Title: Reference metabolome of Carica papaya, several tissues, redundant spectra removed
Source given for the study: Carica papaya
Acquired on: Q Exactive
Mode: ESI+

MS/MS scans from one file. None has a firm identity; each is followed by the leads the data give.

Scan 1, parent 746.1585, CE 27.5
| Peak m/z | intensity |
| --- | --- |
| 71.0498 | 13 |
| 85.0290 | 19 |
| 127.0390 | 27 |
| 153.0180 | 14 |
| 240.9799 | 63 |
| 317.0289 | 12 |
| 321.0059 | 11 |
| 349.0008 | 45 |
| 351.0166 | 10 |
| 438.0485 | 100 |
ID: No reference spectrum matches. No formula scored well. Low-mass fragments fit 85.0290 C4H5O2+, 71.0498 C4H7O+.

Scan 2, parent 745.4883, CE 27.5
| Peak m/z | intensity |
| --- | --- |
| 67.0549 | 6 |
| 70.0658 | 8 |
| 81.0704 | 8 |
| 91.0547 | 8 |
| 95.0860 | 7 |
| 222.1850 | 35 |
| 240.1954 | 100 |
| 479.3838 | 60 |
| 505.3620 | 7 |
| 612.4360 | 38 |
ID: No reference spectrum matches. No formula scored well. Low-mass fragments fit 95.0860 C7H11+, 91.0547 C7H7+, 81.0704 C6H9+, 70.0658 C4H8N+, 67.0549 C5H7+.

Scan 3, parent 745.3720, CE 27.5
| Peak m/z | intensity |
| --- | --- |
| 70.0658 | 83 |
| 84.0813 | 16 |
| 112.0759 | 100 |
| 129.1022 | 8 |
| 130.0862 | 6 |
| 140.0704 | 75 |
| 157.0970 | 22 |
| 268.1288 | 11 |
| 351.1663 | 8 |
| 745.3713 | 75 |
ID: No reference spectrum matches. No formula scored well. Low-mass fragments fit 112.0759 C6H10NO+, 84.0813 C5H10N+, 70.0658 C4H8N+. Often a marker: 84.0813 (lysine or pipecolate immonium), 70.0658 (proline immonium); isomers are possible.

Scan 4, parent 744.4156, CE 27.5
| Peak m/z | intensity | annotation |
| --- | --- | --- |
| 69.0342 | 22 | C4H5O+ |
| 70.0658 | 35 | C4H8N+ |
| 81.0340 | 16 | C5H5O+ |
| 81.0704 | 16 | C6H9+ |
| 85.0289 | 20 | C4H5O2+ |
| 222.1849 | 63 | C14H24NO+ |
| 240.1954 | 67 | C14H26NO2+ |
| 496.3626 | 47 | C28H50NO6+ |
| 700.4254 | 24 | C36H62NO12+ loss of CO2 |
| 744.4151 | 100 | C37H62NO14+ (precursor) |
ID: Best ion formula, uncertain: C37H62NO14+. Estimated probability 0.54.
Candidates for C37H58O14 [M+NH4]+, with the chance of each: CCCCCCCC(=O)OC1C(=CC(=O)OC)CC2CC(CO)OC(=O)CC(O)CC3OCCC(CC4CCOC(C=CC(C)(C)C1(O)O2)O4)O3 (14%); other (86%)

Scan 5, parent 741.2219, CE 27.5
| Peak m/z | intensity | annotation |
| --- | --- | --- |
| 71.0498 | 9 | C4H7O+ |
| 85.0289 | 14 | C4H5O2+ |
| 111.0443 | 2 |  |
| 129.0546 | 5 | C6H9O3+ |
| 147.0650 | 2 |  |
| 287.0545 | 100 | C15H11O6+ |
| 288.0578 | 4 |  |
| 449.1071 | 3 |  |
ID: [M+H]+ of C33H40O19; a weak lead is CC1OC(Oc2c(-c3ccc(O)cc3)oc3cc(OC4OC(CO)C(O)C(O)C4OC4OC(C)C(O)C(O)C4O)cc(O)c3c2=O)C(O)C(O)C1O or something close to it. Class: Flavonoids. Estimated probability 0.53.
Candidates for C33H40O19 [M+H]+, with the chance of each: Kaempferol-3-Glucoside-2''-Rhamnoside-7-Rhamnoside, CC1OC(Oc2cc(O)c3c(=O)c(OC4OC(CO)C(O)C(O)C4OC4OC(C)C(O)C(O)C4O)c(-c4ccc(O)cc4)oc3c2)C(O)C(O)C1O (16%); CC1OC(Oc2cc(O)c3c(=O)c(OC4OC(C)C(O)C(O)C4OC4OC(CO)C(O)C(O)C4O)c(-c4ccc(O)cc4)oc3c2)C(O)C(O)C1O (10%); CC1OC(Oc2c(-c3ccc(O)cc3)oc3cc(OC4OC(CO)C(O)C(O)C4OC4OC(C)C(O)C(O)C4O)cc(O)c3c2=O)C(O)C(O)C1O (9%); CC1OC(Oc2cc(O)c3c(=O)c(OC4OC(C)C(OC5OC(CO)C(O)C(O)C5O)C(O)C4O)c(-c4ccc(O)cc4)oc3c2)C(O)C(O)C1O (8%); other (57%)

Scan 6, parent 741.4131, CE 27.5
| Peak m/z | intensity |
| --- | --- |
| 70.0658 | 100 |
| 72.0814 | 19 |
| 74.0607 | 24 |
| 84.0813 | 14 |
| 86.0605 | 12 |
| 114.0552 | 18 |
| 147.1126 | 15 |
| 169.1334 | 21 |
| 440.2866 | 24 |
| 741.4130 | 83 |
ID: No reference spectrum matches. No formula scored well. Low-mass fragments fit 147.1126 C6H15N2O2+, 114.0552 C5H8NO2+, 86.0605 C4H8NO+, 84.0813 C5H10N+, 74.0607 C3H8NO+, 72.0814 C4H10N+, 70.0658 C4H8N+. Often a marker: 70.0658 (proline immonium); isomers are possible.

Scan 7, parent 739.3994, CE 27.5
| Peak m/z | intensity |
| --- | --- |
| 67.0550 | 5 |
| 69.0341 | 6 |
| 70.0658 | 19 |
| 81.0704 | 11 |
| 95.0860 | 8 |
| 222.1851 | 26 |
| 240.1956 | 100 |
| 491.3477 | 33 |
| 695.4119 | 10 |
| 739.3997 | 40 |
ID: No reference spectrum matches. Tentative formulas, best first: C37H59N2O13+ (score 0.10, explains 100%). Low-mass fragments fit 95.0860 C7H11+, 81.0704 C6H9+, 70.0658 C4H8N+, 69.0341 C4H5O+, 67.0550 C5H7+. Often a marker: 70.0658 (proline immonium); isomers are possible.

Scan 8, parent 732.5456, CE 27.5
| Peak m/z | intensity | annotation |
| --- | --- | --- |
| 57.0707 | 97 | C4H9+ |
| 59.0499 | 32 | C3H7O+ |
| 71.0862 | 100 | C5H11+ |
| 85.1017 | 92 | C6H13+ |
| 87.0445 | 16 | C4H7O2+ |
| 89.0602 | 85 | C4H9O2+ |
| 133.0858 | 76 | C6H13O3+ |
| 177.1119 | 33 | C8H17O4+ |
| 199.2056 | 27 | C13H27O+ |
| 459.2797 | 18 | C20H43O11+ |
ID: [M+NH4]+ of C36H74O13; a weak lead is CCCCCCCCCCCCOCCOCCOCCOCCOCCOCCOCCOCCOCCOCCOCCOCCO or something close to it. Estimated probability 0.52.
Candidates for C36H74O13 [M+NH4]+, with the chance of each: CCCCCCCCCCCCOCCOCCOCCOCCOCCOCCOCCOCCOCCOCCOCCOCCO (52%); other (48%)
